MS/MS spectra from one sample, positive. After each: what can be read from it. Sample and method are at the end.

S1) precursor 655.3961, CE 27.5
mz 67.0549 intensity 6 [C5H7+]
mz 69.0704 intensity 6 [C5H9+]
mz 81.0704 intensity 2 [C6H9+]
mz 83.0861 intensity 3 [C6H11+]
mz 97.1015 intensity 2 [C7H13+]
mz 109.1011 intensity 3 [C8H13+]
mz 466.3596 intensity 9
mz 590.5756 intensity 2
mz 611.2858 intensity 4
mz 655.3956 intensity 100 [C40H56NaO6+ precursor]
Annotation: Best ion formula, uncertain: C40H56NaO6+. Confidence 0.61.

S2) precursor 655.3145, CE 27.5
mz 55.0551 intensity 19 [C4H7+]
mz 57.0707 intensity 25 [C4H9+]
mz 83.0497 intensity 98 [C5H7O+]
mz 175.0154 intensity 43 [C6H8O4P+]
mz 181.0258 intensity 71 [C5H10O5P+]
mz 227.0465 intensity 30 [C10H12O4P+]
mz 313.1195 intensity 57 [C15H22O5P+]
mz 543.1907 intensity 43 [C25H37O9P2+ loss of C8H16]
mz 599.2524 intensity 100 [C29H45O9P2+ loss of C4H8]
mz 655.3145 intensity 67 [C33H53O9P2+ precursor]
Annotation: Best ion formula, uncertain: C33H53O9P2+. Confidence 0.66.

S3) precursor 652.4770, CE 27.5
mz 67.0549 intensity 74 [C5H7+]
mz 79.0548 intensity 64 [C6H7+]
mz 81.0704 intensity 100 [C6H9+]
mz 91.0546 intensity 41 [C7H7+]
mz 93.0703 intensity 76 [C7H9+]
mz 95.0860 intensity 58 [C7H11+]
mz 107.0858 intensity 36 [C8H11+]
mz 121.1011 intensity 35 [C9H13+]
mz 335.2573 intensity 92 [C21H35O3+]
mz 501.3557 intensity 37
Annotation: Best ion formula, uncertain: C37H66NO8+. Confidence 0.82.

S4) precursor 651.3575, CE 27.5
mz 67.0549 intensity 61 [C5H7+]
mz 69.0706 intensity 24 [C5H9+]
mz 81.0704 intensity 75 [C6H9+]
mz 93.0702 intensity 23 [C7H9+]
mz 95.0859 intensity 66 [C7H11+]
mz 109.1014 intensity 25 [C8H13+]
mz 133.1009 intensity 23 [C10H13+]
mz 217.1948 intensity 81 [C16H25+]
mz 235.2052 intensity 100 [C16H27O+]
mz 309.2419 intensity 47 [C19H33O3+]
Annotation: Best ion formula, uncertain: C31H55O14+.

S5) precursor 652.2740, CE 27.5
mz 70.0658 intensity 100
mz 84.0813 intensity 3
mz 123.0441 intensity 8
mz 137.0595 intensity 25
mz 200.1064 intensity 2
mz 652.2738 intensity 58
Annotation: Low-mass fragments fit 123.0441 C7H7O2+, 70.0658 C4H8N+. Tentative formulas, best first: C35H42NO11+ 0.49.

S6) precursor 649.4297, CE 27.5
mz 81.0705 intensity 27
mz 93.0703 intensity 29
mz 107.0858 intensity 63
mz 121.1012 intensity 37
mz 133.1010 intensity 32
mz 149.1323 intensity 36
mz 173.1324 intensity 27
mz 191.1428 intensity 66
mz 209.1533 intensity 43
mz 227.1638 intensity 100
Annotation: Tentative formulas, best first: C37H61O9+ 0.81. If right, neutral C37H60O9, [M+H]+. If C37H61O9+: peaks explained: 227.1638 C13H23O3+, 209.1533 C13H21O2+, 191.1428 C13H19O+, 173.1324 C13H17+, 149.1323 C11H17+, 133.1010 C10H13+, 121.1012 C9H13+, 107.0858 C8H11+, 93.0703 C7H9+, 81.0705 C6H9+. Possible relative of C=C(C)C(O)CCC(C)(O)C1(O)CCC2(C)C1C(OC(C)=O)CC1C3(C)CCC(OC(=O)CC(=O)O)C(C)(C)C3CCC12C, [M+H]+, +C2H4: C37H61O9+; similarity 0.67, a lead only.

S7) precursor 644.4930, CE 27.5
mz 57.0707 intensity 33 [C4H9+]
mz 71.0862 intensity 26 [C5H11+]
mz 85.1017 intensity 16 [C6H13+]
mz 87.0445 intensity 8 [C4H7O2+]
mz 89.0602 intensity 100 [C4H9O2+]
mz 117.0911 intensity 8 [C6H13O2+]
mz 133.0858 intensity 55 [C6H13O3+]
mz 177.1120 intensity 26 [C8H17O4+]
mz 257.2473 intensity 10 [C16H33O2+]
mz 627.4673 intensity 10 [C32H67O11+ loss of NH3]
Annotation: [M+NH4]+ of C32H66O11; a weak lead is CCCCCCCCCCCCOCCOCCOCCOCCOCCOCCOCCOCCOCCOCCO or something close to it. Likely class: Organooxygen compounds. Confidence 0.53.
Chance of each structure for C32H66O11 [M+NH4]+: CCCCCCCCCCCCOCCOCCOCCOCCOCCOCCOCCOCCOCCOCCO 53% | something else 47%

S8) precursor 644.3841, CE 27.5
mz 57.0707 intensity 29 [C4H9+]
mz 61.0292 intensity 11 [C2H5O2+]
mz 71.0862 intensity 26 [C5H11+]
mz 85.0289 intensity 13 [C4H5O2+]
mz 85.1016 intensity 14 [C6H13+]
mz 91.0394 intensity 14 [C3H7O3+]
mz 95.0859 intensity 19 [C7H11+]
mz 211.2052 intensity 21 [C14H27O+]
mz 285.2419 intensity 100 [C17H33O3+]
mz 303.2523 intensity 49 [C17H35O4+]
Annotation: Best ion formula, uncertain: C29H58NO14+.

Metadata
Species named by the depositors: Coriandrum sativum
Mass spectrometer: Q Exactive
Title: Reference metabolome of Coriandrum sativum, several tissues, redundant spectra removed
